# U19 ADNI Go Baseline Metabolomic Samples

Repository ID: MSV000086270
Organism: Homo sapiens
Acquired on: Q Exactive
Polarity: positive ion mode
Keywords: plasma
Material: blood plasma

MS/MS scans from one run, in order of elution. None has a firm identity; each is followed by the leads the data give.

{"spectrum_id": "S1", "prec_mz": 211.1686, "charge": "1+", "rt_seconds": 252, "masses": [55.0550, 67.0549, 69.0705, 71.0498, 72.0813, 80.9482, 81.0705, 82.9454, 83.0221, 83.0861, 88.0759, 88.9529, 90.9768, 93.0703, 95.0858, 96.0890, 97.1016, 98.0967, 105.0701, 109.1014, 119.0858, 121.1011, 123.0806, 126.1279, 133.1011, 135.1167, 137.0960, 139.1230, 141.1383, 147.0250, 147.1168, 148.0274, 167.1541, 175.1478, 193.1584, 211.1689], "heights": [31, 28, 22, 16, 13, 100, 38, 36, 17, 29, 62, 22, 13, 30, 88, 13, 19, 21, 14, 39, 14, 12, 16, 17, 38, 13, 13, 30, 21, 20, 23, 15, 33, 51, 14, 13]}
Likely formula C13H22O2 ([M+H]+, ion C13H23O2+).
Assigned peaks: 55.0550: C4H7+ | 67.0549: C5H7+ | 69.0705: C5H9+ | 71.0498: C4H7O+ | 81.0705: C6H9+ | 83.0861: C6H11+ | 93.0703: C7H9+ | 95.0858: C7H11+ | 97.1016: C7H13+ | 105.0701: C8H9+ | 109.1014: C8H13+ | 121.1011: C9H13+ | 123.0806: C8H11O+ | 133.1011: C10H13+ | 135.1167: C10H15+ | 137.0960: C9H13O+ | 147.1168: C11H15+ | 175.1478: C13H19+ | 193.1584: C13H21O+ | 211.1689: C13H23O2+ precursor

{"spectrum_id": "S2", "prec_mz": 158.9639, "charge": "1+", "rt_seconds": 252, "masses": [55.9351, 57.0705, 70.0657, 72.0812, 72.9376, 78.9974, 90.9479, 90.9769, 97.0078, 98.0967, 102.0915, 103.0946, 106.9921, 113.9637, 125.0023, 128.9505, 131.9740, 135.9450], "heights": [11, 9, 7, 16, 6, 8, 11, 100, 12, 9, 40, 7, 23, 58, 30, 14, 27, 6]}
Reads as inorganic or metal-containing ion. This scan alone may not settle the call.

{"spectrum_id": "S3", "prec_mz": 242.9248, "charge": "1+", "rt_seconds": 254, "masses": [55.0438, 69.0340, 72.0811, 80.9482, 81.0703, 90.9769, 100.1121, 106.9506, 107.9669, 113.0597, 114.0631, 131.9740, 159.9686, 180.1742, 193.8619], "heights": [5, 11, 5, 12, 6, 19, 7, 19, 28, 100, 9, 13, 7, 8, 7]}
No annotation.

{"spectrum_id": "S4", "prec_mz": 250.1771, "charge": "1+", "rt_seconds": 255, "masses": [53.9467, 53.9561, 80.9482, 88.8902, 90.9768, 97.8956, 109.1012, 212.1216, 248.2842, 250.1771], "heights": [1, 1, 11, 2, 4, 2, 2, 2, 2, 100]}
Composition C13H25NNaO2+; not identified further. This ion alone may not settle the call.

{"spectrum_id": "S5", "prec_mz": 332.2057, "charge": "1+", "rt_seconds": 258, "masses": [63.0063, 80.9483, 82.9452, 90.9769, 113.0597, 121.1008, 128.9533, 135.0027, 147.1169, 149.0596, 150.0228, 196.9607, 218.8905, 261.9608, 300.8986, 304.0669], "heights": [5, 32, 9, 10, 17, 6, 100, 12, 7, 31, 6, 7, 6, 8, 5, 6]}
Fragments with one fitting formula: 147.1169 C11H15+, 121.1008 C9H13+, 113.0597 C6H9O2+.

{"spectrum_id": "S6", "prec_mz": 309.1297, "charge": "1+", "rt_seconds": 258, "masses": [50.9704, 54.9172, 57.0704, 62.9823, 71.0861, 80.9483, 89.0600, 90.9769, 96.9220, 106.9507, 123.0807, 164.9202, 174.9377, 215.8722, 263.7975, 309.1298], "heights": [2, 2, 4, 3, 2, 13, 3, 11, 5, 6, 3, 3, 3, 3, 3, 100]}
Best ion formula, uncertain: C14H22NaO6+. This ion alone may not settle the call.

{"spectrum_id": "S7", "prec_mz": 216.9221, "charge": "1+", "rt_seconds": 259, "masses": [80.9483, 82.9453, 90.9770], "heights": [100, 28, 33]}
Likely salt cluster ion: C2O2ClF3Na3+.

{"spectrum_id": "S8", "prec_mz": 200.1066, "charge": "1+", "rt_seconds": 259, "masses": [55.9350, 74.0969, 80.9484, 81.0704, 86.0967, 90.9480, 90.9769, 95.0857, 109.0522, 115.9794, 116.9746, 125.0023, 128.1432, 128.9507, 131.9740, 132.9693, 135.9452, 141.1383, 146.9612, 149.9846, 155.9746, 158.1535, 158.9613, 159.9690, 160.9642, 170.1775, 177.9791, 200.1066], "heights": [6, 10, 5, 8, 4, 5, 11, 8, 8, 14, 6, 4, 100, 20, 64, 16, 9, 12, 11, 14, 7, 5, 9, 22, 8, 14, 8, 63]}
Best ion formula, uncertain: C13H14NO+. This ion alone may not settle the call. Much of the strong signal is not assigned to this ion.
